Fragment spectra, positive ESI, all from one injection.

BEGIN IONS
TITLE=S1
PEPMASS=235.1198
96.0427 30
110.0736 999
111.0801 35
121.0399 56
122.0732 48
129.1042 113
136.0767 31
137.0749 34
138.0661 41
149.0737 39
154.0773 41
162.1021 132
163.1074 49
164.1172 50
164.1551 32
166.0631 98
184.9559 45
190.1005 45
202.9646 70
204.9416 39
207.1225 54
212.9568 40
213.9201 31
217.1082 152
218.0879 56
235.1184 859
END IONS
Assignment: Ion formula C11H15N4O2+; adduct and structure open. This scan alone may not settle the call. Elutes at 81 s.

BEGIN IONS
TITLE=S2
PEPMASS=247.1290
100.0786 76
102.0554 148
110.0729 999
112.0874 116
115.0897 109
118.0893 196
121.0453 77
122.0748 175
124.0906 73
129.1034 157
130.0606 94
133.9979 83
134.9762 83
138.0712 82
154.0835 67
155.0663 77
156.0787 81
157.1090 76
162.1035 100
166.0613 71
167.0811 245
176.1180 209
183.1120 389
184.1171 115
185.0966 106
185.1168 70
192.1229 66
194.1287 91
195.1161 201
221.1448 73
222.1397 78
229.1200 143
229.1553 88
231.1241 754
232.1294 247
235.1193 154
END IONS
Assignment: Ion formula probably C10H19N2O5+. This scan alone may not settle the call. Elutes at 82 s.

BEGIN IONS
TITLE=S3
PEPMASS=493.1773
101.0764 46
102.0556 134 C4H8NO2+
112.0766 47
113.0743 54
130.0497 106 C5H8NO3+
134.0473 61
136.0419 49
140.0716 223
141.0724 68
148.0598 232 C5H10NO4+
158.0853 69
159.0781 68
168.0674 143 C11H8N2+•
171.0794 49 C12H11O+
181.0594 96 C8H9N2O3+
185.0581 170
185.0919 320 C8H13N2O3+
186.0502 56 C6H8N3O4+
186.0757 75 C8H12NO4+
189.0907 134 C12H13O2+
199.0819 66 C7H11N4O3+
203.0653 122 C7H11N2O5+
203.1045 999 C11H13N3O+•
204.1032 186
217.0818 71 C8H13N2O5+
218.0840 47
227.0633 84
228.0526 155 C12H8N2O3+•
229.1502 45
231.0974 385 C9H15N2O5+
232.1070 85 C12H14N3O2+
245.0758 179 C9H13N2O6+
255.0526 49
263.0901 336 C14H15O5+
310.1011 56 C13H16N3O6+
346.1291 107
END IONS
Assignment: Ion C18H29N4O12+, likely [M+H]+ of C18H28N4O12; structure open. Elutes at 84 s.
Structure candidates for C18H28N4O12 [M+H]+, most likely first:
- 0.12 CC(O)C(N)C(=O)NC(CCC(=O)O)C(=O)NC(CC(=O)O)C(=O)NC(CCC(=O)O)C(=O)O (in silico)
- 0.88 not listed

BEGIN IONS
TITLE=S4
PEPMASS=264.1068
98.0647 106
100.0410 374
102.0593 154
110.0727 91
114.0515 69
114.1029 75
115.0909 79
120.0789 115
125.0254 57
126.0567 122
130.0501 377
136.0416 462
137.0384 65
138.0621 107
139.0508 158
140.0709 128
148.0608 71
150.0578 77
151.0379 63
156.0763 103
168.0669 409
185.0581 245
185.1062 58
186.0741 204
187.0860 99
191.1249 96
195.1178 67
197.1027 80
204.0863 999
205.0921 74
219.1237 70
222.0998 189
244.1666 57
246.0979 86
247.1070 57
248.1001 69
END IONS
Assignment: Ion formula C10H18NO7+; adduct and structure open. This scan alone may not settle the call. Elutes at 84 s.

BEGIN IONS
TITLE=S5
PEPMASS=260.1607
98.0634 56
102.0517 96
109.0399 66 C5H5N2O+
110.0736 201
111.0569 70
115.0898 131
129.1003 70
130.0495 999 C5H8NO3+
131.0517 70
132.0446 57 C8H6NO+
136.0414 356
136.0798 65
138.0721 88
139.0547 95
141.0660 151 C6H9N2O2+
145.0654 57
146.0885 80
147.0788 361 C8H9N3+•
148.0634 139 C8H8N2O+•
154.0373 62
157.0621 133
157.1046 68
158.0929 147
167.0510 65
169.0984 98
191.0999 60
197.0918 332 C9H13N2O3+ (C2H9NO lost)
201.0855 139 C8H13N2O4+ (C3H9N lost)
203.0508 61
207.1177 84
208.1023 77
223.1703 56
226.1036 56
231.1260 70
239.9721 57
253.1267 56
END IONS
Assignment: Ion formula probably C11H22N3O4+. This scan alone may not settle the call. Elutes at 85 s.

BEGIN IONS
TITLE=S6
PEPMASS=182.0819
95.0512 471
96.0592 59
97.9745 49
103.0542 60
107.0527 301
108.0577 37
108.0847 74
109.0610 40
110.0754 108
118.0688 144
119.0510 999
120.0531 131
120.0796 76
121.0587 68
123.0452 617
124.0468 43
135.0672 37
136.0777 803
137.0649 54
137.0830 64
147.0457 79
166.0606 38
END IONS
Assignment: Fragments with one fitting formula: 120.0796 C8H10N+, 103.0542 C8H7+. No formula scored well. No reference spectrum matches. Elutes at 87 s.

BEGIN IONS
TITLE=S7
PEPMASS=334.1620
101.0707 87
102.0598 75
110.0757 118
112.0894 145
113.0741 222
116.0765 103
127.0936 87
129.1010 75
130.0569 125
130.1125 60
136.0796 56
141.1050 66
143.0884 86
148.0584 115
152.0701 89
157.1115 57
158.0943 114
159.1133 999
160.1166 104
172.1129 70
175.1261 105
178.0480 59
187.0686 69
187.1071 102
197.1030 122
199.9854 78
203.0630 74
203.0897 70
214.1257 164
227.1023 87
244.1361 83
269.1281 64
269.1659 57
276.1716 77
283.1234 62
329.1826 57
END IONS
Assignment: Ion formula probably C13H24N3O7+. This scan alone may not settle the call. Elutes at 93 s.

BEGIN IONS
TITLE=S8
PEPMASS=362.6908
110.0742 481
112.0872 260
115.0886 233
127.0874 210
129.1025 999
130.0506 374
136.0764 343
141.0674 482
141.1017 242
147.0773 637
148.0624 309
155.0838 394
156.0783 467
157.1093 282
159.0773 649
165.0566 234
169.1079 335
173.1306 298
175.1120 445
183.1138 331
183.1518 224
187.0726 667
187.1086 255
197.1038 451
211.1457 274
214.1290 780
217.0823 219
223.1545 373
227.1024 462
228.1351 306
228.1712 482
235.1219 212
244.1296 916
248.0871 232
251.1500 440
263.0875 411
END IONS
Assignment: Fragments with one fitting formula: 129.1025 C6H13N2O+. No formula scored well. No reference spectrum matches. Elutes at 96 s.

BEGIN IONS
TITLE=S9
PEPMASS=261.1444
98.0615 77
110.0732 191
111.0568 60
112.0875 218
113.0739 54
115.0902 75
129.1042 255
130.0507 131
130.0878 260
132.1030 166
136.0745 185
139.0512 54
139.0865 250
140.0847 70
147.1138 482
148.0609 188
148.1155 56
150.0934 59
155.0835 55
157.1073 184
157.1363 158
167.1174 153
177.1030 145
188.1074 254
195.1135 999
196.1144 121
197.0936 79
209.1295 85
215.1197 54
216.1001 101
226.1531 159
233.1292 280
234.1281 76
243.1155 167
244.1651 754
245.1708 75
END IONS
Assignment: Losses from the precursor: C5H7NO3 to 132.1030. Fragments with one fitting formula: 139.0865 C7H11N2O+. No formula scored well. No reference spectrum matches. Elutes at 97 s.

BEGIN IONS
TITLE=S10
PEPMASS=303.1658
98.9900 55
110.0732 725
112.0516 318
112.0923 73
116.0383 123
124.0466 56
127.0832 63
129.1012 262 C6H13N2O+
133.0611 157 C4H9N2O3+
134.0463 57
136.0798 107
141.1035 53
143.1193 999
144.1209 91
147.0623 69
156.0775 80
158.0963 52 C11H12N+
159.0725 77
166.0628 173 C9H10O3+•
171.0760 67 C7H11N2O3+
173.1289 415 C8H17N2O2+
174.1352 54
183.1122 56 C9H15N2O2+
184.1128 66
209.1045 57
224.0747 57
225.0810 63
226.1553 59 C11H20N3O2+ (CH3NO3 lost)
228.1146 164
229.1219 124
240.1413 93
245.1374 57
246.1449 60 C10H20N3O4+ (C2H3NO lost)
273.1394 87
284.1046 56
301.1268 217
END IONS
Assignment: Ion formula probably C12H23N4O5+. This spectrum alone may not be enough to confirm it. Elutes at 99 s.

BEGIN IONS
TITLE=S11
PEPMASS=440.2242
112.0882 23
113.0723 16
115.0886 32
127.0870 16
140.0836 79
141.0673 21
155.0833 28
158.0937 101
169.0621 26
175.1188 112 C6H15N4O2+
185.1038 15
212.1396 92 C10H18N3O2+
213.1238 51 C10H17N2O3+
215.1154 17
230.1544 16
237.1349 55
238.1178 24 C11H16N3O3+
255.1450 465 C11H19N4O3+
256.1478 56
266.1132 43 C12H16N3O4+
272.1736 37
283.1407 16
294.1568 16
312.1661 51 C13H22N5O4+
313.1696 16
380.1911 20 C17H26N5O5+ (CH4N2O lost)
398.2015 28 C17H28N5O6+ (CH2N2 lost)
405.1858 16
423.1989 52 C18H27N6O6+ (NH3 lost)
440.2238 999 precursor
END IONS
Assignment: Ion C18H30N7O6+, likely [M+H]+ of C18H29N7O6; structure open. Class: Polypeptides. Elutes at 101 s.
Structure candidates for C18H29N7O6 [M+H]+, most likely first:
- 0.16 N=C(N)NCCCC(NC(=O)C1CCCN1C(=O)CNC(=O)C1CCC(=O)N1)C(=O)O (in silico)
- 0.84 not listed

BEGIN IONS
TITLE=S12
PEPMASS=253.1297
98.0633 102
110.0734 301
124.1145 33
125.0721 89
127.0872 54 C6H11N2O+
152.1078 80
167.1190 157
169.1339 350 C9H17N2O+ (C2N2O2 lost)
178.1334 41 C10H16N3+ (CHNO3 lost)
194.1285 58 C10H16N3O+ (CHNO2 lost)
195.1132 999 C10H15N2O2+ (CH2N2O lost)
196.1169 105
197.1295 628
END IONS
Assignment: Ion formula probably C11H17N4O3+. This spectrum alone may not be enough to confirm it. Elutes at 103 s.
Structure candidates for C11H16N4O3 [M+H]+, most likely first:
- 0.09 Histidylproline, NC(Cc1c[nH]cn1)C(=O)N1CCCC1C(=O)O
- 0.03 Pro-His, O=C(O)C(Cc1cnc[nH]1)NC(=O)C1CCCN1
- 0.88 not listed

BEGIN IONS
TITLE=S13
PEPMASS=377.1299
98.0617 44
102.0560 379
110.0765 41
115.0870 82 C5H11N2O+
116.0348 76 C4H6NO3+
129.1012 162 C6H13N2O+
130.0543 70
133.0622 662 C7H7N3+•
139.0851 40
143.1170 43 C7H15N2O+
154.0496 150 C7H8NO3+
155.0876 49
158.0936 53
164.0362 55
171.0744 144
172.0618 118 C10H8N2O+•
177.0854 41 C6H13N2O4+
181.0584 161
182.0446 474 C8H8NO4+
183.1121 67 C9H15N2O2+
185.0596 82
189.0869 46 C7H13N2O4+
197.1042 64
199.0705 377 C8H11N2O4+
203.0670 52
209.0512 60 C4H9N4O6+
215.1254 41
217.0826 999 C11H11N3O2+•
218.0837 96
226.0812 87 C9H12N3O4+
227.0656 397 C9H11N2O5+
228.0544 168
244.0893 159
245.0764 283 C9H13N2O6+
246.1079 58 C9H16N3O5+
296.0797 43
END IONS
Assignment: [M+H]+ of C13H20N4O9; a weak lead is Asp-Glu-Asn, NC(=O)CC(NC(=O)C(CCC(=O)O)NC(=O)C(N)CC(=O)O)C(=O)O or something close to it. Elutes at 104 s.
Structure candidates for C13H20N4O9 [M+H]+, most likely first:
- 0.63 Asp-Glu-Asn, NC(=O)CC(NC(=O)C(CCC(=O)O)NC(=O)C(N)CC(=O)O)C(=O)O
- 0.37 not listed

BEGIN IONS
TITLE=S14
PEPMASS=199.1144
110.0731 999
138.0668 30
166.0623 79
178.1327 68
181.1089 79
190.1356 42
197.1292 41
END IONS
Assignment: Ranked ion formulas (unconfirmed): C11H19OS+ 0.11. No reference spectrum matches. Elutes at 105 s.

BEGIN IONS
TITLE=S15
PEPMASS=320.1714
98.0616 62
107.0513 51
110.0725 32
134.0610 30
136.0771 90
146.0611 38
155.0821 73
188.1078 51
216.1019 126 C13H14NO2+
231.1244 31
233.1287 406 C13H17N2O2+ (C2H5N3O lost)
234.1301 59
260.1380 42 C14H18N3O2+ (CH4N2O lost)
261.1231 999 C14H17N2O3+ (CH5N3 lost)
262.1268 142
275.1414 31
303.1463 55
320.1725 173 precursor
END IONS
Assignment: [M+H]+ of C15H21N5O3; a weak lead is N=C(N)NCCCC1NC(=O)C(Cc2ccc(O)cc2)NC1=O or something close to it. This scan alone may not settle the call. Elutes at 106 s.
Structure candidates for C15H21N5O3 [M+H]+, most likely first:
- 0.64 N=C(N)NCCCC1NC(=O)C(Cc2ccc(O)cc2)NC1=O
- 0.36 not listed

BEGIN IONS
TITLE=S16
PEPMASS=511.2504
127.0883 982
143.0824 37
155.0827 999
156.0832 65
171.0768 131 C7H11N2O3+
187.1081 941 C8H15N2O3+
188.1106 102
211.1083 56 C10H15N2O3+
228.0979 45 C9H14N3O4+
244.1285 178 C10H18N3O4+
250.1194 174
268.1295 229
269.1306 35
280.1277 31
297.1595 32
325.1515 264
357.1756 519 C15H25N4O6+
358.1781 130
422.2038 32
454.2295 256 C20H32N5O7+ (C2H3NO lost)
455.2308 69
493.2384 64 C22H33N6O7+ (H2O lost)
511.2521 374 precursor
END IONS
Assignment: Ion formula C22H35N6O8+; adduct and structure open. Class: Polypeptides. Elutes at 108 s.

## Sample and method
Organism or sample type: Staphylococcus aureus
MS platform: maXis
Preparation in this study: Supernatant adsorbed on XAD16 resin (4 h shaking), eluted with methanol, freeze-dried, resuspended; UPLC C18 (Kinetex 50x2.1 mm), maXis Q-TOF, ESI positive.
Setting: anaerobic culture
Method: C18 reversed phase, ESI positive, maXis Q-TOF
Medium: BHI liquid medium
Treatment: monoculture
Strain: JE2
Material: culture supernatant XAD16 extract
Project: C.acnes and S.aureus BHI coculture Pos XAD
